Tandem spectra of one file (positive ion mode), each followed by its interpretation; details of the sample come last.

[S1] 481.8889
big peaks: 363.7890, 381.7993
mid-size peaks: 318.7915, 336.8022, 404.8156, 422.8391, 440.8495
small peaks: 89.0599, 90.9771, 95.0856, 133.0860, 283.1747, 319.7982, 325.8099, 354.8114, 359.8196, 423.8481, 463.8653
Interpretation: Likely inorganic or metal-containing ion. It comes off at 227 s. Collision energy 25.

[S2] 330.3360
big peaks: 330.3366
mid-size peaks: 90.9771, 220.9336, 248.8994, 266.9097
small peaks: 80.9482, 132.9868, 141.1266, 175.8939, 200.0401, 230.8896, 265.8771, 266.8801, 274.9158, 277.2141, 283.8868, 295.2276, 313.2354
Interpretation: Best ion formula, uncertain: C20H44NO2+. This ion alone may not settle the call. It comes off at 300 s. Collision energy 25.

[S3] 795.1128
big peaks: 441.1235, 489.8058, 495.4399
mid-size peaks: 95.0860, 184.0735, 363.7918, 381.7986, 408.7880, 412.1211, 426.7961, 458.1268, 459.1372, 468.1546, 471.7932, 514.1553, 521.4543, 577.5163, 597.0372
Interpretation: Low-mass fragments fit 95.0860 C7H11+. It comes off at 181 s. Collision energy 25.

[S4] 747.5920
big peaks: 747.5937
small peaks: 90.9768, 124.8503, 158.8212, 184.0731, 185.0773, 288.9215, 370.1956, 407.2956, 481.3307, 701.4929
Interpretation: Ranked ion formulas (unconfirmed): C49H79O5+ 0.15. It comes off at 269 s. Collision energy 25.

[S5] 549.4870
big peaks: 549.4860 [C35H65O4+ precursor]
mid-size peaks: 81.0702 [C6H9+], 83.0859 [C6H11+], 85.1014 [C6H13+], 90.9767, 95.0857 [C7H11+], 97.1012 [C7H13+], 109.1011 [C8H13+], 344.8970
small peaks: 121.1006 [C9H13+], 123.1162 [C9H15+], 135.1158, 184.0748, 219.2104 [C16H27+]
Interpretation: C35H65O4+; most likely C35H66O5 as [M+H-H2O]+. No structure assigned. Class: Glycerolipids. It comes off at 408 s. Collision energy 25.

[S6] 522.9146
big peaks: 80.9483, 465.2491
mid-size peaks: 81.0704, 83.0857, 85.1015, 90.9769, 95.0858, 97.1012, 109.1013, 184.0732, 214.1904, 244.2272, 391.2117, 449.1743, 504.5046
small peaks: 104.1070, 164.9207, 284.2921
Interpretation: Low-mass fragments fit 109.1013 C8H13+, 104.1070 C5H14NO+, 97.1012 C7H13+, 95.0858 C7H11+, 85.1015 C6H13+, 83.0857 C6H11+, 81.0704 C6H9+. It comes off at 268 s. Collision energy 25.

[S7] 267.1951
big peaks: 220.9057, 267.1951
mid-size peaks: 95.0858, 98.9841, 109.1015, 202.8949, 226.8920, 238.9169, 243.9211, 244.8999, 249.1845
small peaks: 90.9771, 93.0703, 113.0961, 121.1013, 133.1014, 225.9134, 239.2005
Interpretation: Best ion formula, uncertain: C16H27O3+. A better scan would help confirm this. Much of the strong signal is not assigned to this ion. It comes off at 231 s. Collision energy 25.

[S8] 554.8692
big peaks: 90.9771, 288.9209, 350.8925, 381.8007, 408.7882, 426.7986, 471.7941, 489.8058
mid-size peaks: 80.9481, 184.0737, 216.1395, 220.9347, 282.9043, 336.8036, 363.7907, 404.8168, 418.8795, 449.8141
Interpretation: Likely inorganic or metal-containing ion. It comes off at 219 s. Collision energy 25.

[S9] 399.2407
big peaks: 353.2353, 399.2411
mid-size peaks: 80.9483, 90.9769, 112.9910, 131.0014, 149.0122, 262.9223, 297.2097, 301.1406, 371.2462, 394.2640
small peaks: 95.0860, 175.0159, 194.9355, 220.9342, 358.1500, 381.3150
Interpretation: Neutral losses: CO to 371.2462, CH2O2 to 353.2353. It comes off at 232 s. Collision energy 25.

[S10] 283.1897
big peaks: 81.0703 [C6H9+], 83.0858 [C6H11+], 89.0600, 95.0858 [C7H11+ loss of C9H16O4], 97.1014 [C7H13+ loss of C9H14O4], 109.1013 [C8H13+ loss of C8H14O4], 247.1686 [C16H23O2+ loss of 2 H2O], 248.2448, 265.1801 [C16H25O3+ loss of H2O], 265.2163, 266.2552
mid-size peaks: 98.1051, 111.1170 [C8H15+ loss of C8H12O4], 121.1011 [C9H13+ loss of C7H14O4], 123.1166 [C9H15+ loss of C7H12O4], 133.0858, 135.1164 [C10H15+ loss of C6H12O4], 149.1325 [C11H17+ loss of C5H10O4]
Interpretation: Best ion formula, uncertain: C16H27O4+. The spectrum may be mixed. It comes off at 362 s. Collision energy 25.

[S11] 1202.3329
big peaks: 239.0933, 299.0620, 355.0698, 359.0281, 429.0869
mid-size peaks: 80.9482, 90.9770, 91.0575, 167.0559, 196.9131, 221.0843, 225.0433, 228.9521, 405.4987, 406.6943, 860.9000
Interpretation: Likely siloxane background ion. It comes off at 355 s. Collision energy 25.

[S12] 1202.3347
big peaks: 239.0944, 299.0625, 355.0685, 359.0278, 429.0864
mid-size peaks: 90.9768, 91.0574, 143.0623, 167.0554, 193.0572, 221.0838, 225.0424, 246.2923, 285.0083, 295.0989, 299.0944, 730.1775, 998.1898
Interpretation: Likely siloxane background ion. It comes off at 262 s. Collision energy 25.

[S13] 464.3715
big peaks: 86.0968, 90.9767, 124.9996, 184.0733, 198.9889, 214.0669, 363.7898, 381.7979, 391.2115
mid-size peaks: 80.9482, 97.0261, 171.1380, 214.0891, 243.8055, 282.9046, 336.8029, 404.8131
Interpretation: Low-mass fragments fit 171.1380 C10H19O2+, 86.0968 C5H12N+. It comes off at 269 s. Collision energy 25.

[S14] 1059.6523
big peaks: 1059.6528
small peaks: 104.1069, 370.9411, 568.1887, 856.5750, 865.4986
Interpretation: Neutral losses: C8H13NO5 to 856.5750. Low-mass fragments fit 104.1069 C5H14NO+. It comes off at 450 s. Collision energy 25.

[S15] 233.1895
big peaks: 233.1900 [C16H25O+ precursor]
mid-size peaks: 95.0857 [C7H11+ loss of C9H14O], 96.9220, 121.1010 [C9H13+ loss of C7H12O], 135.1166 [C10H15+ loss of C6H10O], 164.9190, 215.1786 [C16H23+ loss of H2O]
small peaks: 81.0704 [C6H9+ loss of C10H16O], 93.0703 [C7H9+ loss of C9H16O], 100.0757, 107.0858 [C8H11+ loss of C8H14O], 119.0858 [C9H11+ loss of C7H14O], 131.0857 [C10H11+ loss of C6H14O], 133.1011 [C10H13+ loss of C6H12O], 147.1168 [C11H15+ loss of C5H10O], 149.1323 [C11H17+ loss of C5H8O], 159.1168 [C12H15+ loss of C4H10O], 214.0098
Interpretation: The ion is C16H25O+. It comes off at 408 s. Collision energy 25.

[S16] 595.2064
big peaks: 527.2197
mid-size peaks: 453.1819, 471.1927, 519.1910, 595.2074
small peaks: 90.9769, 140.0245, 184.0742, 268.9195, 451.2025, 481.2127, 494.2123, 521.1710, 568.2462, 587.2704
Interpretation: Ranked ion formulas (unconfirmed): C34H31N2O8+ 0.41. It comes off at 274 s. Collision energy 25.

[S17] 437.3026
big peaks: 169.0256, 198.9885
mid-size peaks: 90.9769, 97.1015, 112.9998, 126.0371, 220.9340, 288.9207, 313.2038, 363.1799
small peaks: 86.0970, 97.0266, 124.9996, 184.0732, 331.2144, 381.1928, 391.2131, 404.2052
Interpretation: Low-mass fragments fit 97.1015 C7H13+, 86.0970 C5H12N+. The spectrum may be mixed. It comes off at 183 s. Collision energy 25.

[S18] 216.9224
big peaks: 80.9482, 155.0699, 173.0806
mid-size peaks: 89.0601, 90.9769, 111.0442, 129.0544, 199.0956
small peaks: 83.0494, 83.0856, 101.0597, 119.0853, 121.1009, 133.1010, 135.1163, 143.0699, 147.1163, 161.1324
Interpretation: Not annotated. The spectrum may be mixed. It comes off at 318 s. Collision energy 25.

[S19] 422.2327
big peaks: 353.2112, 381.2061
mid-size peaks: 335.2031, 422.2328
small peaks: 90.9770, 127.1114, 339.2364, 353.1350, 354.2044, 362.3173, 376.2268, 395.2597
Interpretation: Low-mass fragments fit 127.1114 C8H15O+. Ranked ion formulas (unconfirmed): C26H32NO4+ 0.43. It comes off at 181 s. Collision energy 25.

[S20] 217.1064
big peaks: 155.0700 [C8H11O3+ loss of C2H6O2], 173.0806 [C8H13O4+ loss of C2H4O], 217.1060 [C10H17O5+ precursor]
mid-size peaks: 80.9483, 90.9770, 111.0442 [C6H7O2+ loss of C4H10O3], 129.0544 [C6H9O3+ loss of C4H8O2]
small peaks: 83.0858 [C6H11+ loss of C4H6O5], 89.0602 [C4H9O2+ loss of C6H8O3], 101.0598 [C5H9O2+ loss of C5H8O3], 119.0853 [C9H11+ loss of CH6O5], 121.1012, 133.1008, 143.0695 [C7H11O3+ loss of C3H6O2], 147.1166, 161.1319, 199.0960 [C10H15O4+ loss of H2O], 199.1487
Interpretation: C10H17O5+; most likely C10H16O5 as [M+H]+. No structure assigned. It comes off at 261 s. Collision energy 25.
Structure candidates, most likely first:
  Lactone G (AA-DEG), O=C1CCCCC(=O)OCCOCCO1 as [M+H]+: 29%
  bis(2-hydroxyethyl) hexanedioate, O=C(CCCCC(=O)OCCO)OCCO as [M+H-H2O]+: 5%
  not listed: 66%

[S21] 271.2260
big peaks: 81.0702 [C6H9+ loss of C10H22O3], 95.0860 [C7H11+ loss of C9H20O3], 97.1013 [C7H13+ loss of C9H18O3], 109.1012 [C8H13+ loss of C8H18O3], 133.1009 [C10H13+ loss of C6H18O3], 135.0022, 217.1947 [C16H25+ loss of 3 H2O], 229.1426, 235.2043
mid-size peaks: 83.0857 [C6H11+ loss of C10H20O3], 111.1166 [C8H15+ loss of C8H16O3], 121.1011 [C9H13+ loss of C7H18O3], 123.0805 [C8H11O+ loss of C8H20O2], 123.1162 [C9H15+ loss of C7H16O3], 135.1168 [C10H15+ loss of C6H16O3], 147.1166 [C11H15+ loss of C5H16O3], 161.1315, 165.1271
Interpretation: C16H31O3+; most likely C16H30O3 as [M+H]+. No structure assigned. It comes off at 282 s. Collision energy 25.

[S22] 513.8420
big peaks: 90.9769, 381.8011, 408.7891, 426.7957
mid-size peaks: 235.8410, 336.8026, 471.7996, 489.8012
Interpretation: Likely inorganic or metal-containing ion. It comes off at 268 s. Collision energy 25.

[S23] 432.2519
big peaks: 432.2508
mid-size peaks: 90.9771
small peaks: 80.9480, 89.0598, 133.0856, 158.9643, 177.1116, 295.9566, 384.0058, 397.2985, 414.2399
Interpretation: Low-mass fragments fit 133.0856 C6H13O3+, 89.0598 C4H9O2+. Often a marker: 133.0856 (polyethylene glycol unit), 89.0598 (polyethylene glycol unit); isomers are possible. It comes off at 221 s. Collision energy 25.

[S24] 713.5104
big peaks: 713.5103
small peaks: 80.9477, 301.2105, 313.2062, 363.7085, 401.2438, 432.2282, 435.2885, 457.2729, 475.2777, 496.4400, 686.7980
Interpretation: Ranked ion formulas (unconfirmed): C37H76N2NaO5P2+ 0.09. It comes off at 185 s. Collision energy 25.

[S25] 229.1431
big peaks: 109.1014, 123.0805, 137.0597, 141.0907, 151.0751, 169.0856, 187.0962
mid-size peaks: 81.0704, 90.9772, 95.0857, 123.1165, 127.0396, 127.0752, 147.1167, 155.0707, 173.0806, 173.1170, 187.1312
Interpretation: Neutral losses: C3H6 to 187.0962, C4H8 to 173.0806. Low-mass fragments fit 173.1170 C9H17O3+, 155.0707 C8H11O3+, 141.0907 C8H13O2+, 127.0752 C7H11O2+, 127.0396 C6H7O3+, 123.1165 C9H15+, 123.0805 C8H11O+, 109.1014 C8H13+, 95.0857 C7H11+, 81.0704 C6H9+. It comes off at 291 s. Collision energy 25.

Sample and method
Source: Homo sapiens
Acquired on: ABI Sciex 6600 TripleTOF
Sample: material: Cultured cells; strain: PLC/PRF/5 (PLC) hepatocellular carcinoma cell line; genotype: circLARP2 knockout; chromatography: HILIC; ACQUITY UPLC BEH Amide (100 x 2.1mm,1.7um)
Data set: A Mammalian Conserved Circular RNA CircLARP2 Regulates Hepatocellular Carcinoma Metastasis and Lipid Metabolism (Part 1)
